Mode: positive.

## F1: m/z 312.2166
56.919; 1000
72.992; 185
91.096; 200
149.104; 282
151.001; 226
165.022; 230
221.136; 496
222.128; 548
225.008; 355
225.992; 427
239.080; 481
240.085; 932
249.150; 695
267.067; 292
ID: Tentative composition C17H30NO4+. Some main peaks are unassigned, so the spectrum may be mixed. Eluted at 2714 s.

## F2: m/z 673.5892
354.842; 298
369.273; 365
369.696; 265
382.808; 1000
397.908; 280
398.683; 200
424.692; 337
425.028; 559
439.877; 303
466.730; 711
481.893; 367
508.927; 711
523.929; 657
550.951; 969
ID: Reads as inorganic or metal-containing ion. (p = 0.65). Eluted at 2710 s.

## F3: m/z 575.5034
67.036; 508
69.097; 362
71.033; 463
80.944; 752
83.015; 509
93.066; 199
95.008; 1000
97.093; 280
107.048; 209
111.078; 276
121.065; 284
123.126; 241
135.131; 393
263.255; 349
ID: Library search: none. Formula: undetermined. Eluted at 2707 s.

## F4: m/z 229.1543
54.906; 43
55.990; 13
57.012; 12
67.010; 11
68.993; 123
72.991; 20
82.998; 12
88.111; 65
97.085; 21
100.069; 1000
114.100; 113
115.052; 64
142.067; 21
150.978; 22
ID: Tentative composition C11H21N2O3+. A better scan would help confirm this. Some main peaks are unassigned, so the spectrum may be mixed. Eluted at 2716 s.

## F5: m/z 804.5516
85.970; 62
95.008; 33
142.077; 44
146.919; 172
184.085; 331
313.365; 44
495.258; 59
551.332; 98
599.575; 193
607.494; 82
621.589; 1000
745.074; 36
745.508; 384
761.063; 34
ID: Tentative composition C44H80NNaO8P+. Eluted at 2707 s.

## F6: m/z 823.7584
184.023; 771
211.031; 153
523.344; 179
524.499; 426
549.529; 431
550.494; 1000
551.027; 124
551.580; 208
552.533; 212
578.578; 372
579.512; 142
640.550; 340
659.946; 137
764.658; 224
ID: Tentative composition C51H100NO6+. The selected precursor is its M+1 isotope peak. Eluted at 2728 s.

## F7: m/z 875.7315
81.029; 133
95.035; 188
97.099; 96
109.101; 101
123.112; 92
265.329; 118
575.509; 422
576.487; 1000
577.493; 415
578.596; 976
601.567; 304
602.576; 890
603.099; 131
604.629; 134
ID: Tentative composition C52H100NaO8+. This ion alone may not settle the call. Eluted at 2723 s.

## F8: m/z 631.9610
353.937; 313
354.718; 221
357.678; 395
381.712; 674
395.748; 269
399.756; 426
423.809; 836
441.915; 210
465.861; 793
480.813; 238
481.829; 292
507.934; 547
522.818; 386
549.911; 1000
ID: Reads as inorganic or metal-containing ion. (p = 0.65). Eluted at 2714 s.

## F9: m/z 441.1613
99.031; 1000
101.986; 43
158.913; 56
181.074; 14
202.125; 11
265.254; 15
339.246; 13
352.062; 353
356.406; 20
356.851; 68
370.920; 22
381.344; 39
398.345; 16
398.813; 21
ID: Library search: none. Tentative formulas, best first: C21H30ClN2O4S+ 0.10. Eluted at 2716 s.

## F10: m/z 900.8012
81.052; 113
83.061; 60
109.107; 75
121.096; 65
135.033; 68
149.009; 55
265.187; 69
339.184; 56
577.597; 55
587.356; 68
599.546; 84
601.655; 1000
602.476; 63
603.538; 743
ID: Tentative composition C57H106NO6+. Eluted at 2710 s.

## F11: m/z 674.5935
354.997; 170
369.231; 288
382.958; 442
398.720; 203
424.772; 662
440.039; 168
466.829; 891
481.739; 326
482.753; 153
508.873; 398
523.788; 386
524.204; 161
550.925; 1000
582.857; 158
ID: Reads as inorganic or metal-containing ion. (p = 0.65). Eluted at 2733 s.

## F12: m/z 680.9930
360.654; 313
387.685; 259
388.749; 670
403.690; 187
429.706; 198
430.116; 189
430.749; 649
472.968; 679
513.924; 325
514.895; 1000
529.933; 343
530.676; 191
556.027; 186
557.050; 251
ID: Reads as inorganic or metal-containing ion. (p = 0.65). Eluted at 2729 s.

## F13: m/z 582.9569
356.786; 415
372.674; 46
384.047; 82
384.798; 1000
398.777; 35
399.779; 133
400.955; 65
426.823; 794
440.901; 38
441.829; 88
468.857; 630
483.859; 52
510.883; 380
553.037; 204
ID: Reads as inorganic or metal-containing ion. (p = 0.65). Eluted at 2720 s.

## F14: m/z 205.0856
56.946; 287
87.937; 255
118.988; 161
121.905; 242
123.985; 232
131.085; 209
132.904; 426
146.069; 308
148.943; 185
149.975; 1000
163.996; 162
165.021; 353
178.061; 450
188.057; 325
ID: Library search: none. Formula: undetermined. Mass differences fit C2H2O3 to 131.085. Eluted at 2733 s.

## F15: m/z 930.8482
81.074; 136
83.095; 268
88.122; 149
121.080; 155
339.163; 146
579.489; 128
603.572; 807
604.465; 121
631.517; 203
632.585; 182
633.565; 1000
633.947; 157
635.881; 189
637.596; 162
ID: Composition C59H112NO6+; not identified further. Eluted at 2714 s.

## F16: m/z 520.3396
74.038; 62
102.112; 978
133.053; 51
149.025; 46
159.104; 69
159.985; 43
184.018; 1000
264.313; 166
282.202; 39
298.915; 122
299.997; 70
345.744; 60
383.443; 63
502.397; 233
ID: Tentative composition C26H51NO7P+. A better scan would help confirm this. Some main peaks are unassigned, so the spectrum may be mixed. Eluted at 2720 s.

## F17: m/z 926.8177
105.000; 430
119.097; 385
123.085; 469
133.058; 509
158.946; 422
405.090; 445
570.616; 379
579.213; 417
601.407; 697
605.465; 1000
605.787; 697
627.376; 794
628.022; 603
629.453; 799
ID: Composition C59H108NO6+; not identified further. Some main peaks are unassigned, so the spectrum may be mixed. Eluted at 2733 s.

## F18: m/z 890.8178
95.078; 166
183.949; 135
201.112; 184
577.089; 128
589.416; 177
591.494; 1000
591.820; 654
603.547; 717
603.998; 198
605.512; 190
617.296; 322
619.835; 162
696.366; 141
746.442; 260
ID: Tentative composition C56H108NO6+. Eluted at 2726 s.

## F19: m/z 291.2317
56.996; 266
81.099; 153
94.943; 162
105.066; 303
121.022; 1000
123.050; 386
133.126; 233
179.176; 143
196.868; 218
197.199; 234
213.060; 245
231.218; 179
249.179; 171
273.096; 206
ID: Tentative composition C19H31O2+. Some main peaks are unassigned, so the spectrum may be mixed. Eluted at 2709 s.

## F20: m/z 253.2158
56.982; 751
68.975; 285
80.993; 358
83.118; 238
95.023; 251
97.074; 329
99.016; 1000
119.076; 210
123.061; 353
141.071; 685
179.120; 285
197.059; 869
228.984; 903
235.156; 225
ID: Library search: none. Formula: undetermined. Eluted at 2721 s.

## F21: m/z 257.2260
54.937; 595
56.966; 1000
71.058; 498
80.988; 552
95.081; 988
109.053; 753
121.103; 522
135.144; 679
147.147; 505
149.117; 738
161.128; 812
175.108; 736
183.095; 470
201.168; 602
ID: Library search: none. Formula: undetermined. Eluted at 2720 s.

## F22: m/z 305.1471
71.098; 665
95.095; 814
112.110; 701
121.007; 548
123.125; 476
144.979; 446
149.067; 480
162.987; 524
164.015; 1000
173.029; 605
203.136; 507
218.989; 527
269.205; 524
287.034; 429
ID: Tentative composition C14H22N2NaO4+. This ion alone may not settle the call. Some main peaks are unassigned, so the spectrum may be mixed. Eluted at 2718 s.

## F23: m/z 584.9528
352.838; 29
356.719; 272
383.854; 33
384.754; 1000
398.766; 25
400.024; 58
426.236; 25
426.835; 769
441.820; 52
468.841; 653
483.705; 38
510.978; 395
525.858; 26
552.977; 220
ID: Reads as inorganic or metal-containing ion. (p = 0.65). Eluted at 2731 s.

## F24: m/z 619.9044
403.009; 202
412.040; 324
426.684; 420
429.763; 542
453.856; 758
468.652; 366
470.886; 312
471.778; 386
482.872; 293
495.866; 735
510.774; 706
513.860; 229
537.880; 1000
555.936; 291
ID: Reads as inorganic or metal-containing ion. (p = 0.65). Eluted at 2711 s.

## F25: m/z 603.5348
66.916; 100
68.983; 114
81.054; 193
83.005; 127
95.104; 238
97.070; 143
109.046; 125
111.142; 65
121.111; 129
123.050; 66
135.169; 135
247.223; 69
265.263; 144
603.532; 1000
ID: Tentative composition C39H71O4+. A better scan would help confirm this. Eluted at 2720 s.

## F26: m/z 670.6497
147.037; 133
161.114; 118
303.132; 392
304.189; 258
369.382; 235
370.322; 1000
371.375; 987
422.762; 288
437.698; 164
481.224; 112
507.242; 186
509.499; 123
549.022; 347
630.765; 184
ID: Tentative composition C45H84NO2+. Some main peaks are unassigned, so the spectrum may be mixed. Eluted at 2717 s.

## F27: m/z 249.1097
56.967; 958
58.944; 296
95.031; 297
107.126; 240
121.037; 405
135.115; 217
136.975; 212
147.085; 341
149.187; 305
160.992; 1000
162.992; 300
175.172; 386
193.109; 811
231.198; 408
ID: Composition C12H18NaO4+; not identified further. This ion alone may not settle the call. Some main peaks are unassigned, so the spectrum may be mixed. Eluted at 2718 s.

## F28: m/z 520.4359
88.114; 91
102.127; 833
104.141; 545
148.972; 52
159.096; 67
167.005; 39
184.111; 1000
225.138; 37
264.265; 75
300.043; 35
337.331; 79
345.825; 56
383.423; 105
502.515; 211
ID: Tentative composition C32H58NO4+. (p = 0.58). Eluted at 2707 s.
Assigned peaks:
m/z 383.423 C26H55O+
m/z 184.111 C13H14N+
m/z 102.127 C6H16N+

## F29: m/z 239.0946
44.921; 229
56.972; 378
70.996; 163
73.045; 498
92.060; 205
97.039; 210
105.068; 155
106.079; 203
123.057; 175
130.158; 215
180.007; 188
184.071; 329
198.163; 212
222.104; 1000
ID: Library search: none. Formula: undetermined. Eluted at 2715 s.

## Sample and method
Species: Homo sapiens
Acquired on: Orbitrap Eclipse
Preparation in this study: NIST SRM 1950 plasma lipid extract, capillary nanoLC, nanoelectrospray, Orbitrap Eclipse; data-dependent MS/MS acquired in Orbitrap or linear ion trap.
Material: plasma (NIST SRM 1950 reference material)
Method: MS/MS in quadrupole linear ion trap
Data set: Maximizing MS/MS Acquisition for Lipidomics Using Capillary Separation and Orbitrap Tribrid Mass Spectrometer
Tags: lipidomics, nanoLC, tribrid instrument
Accession: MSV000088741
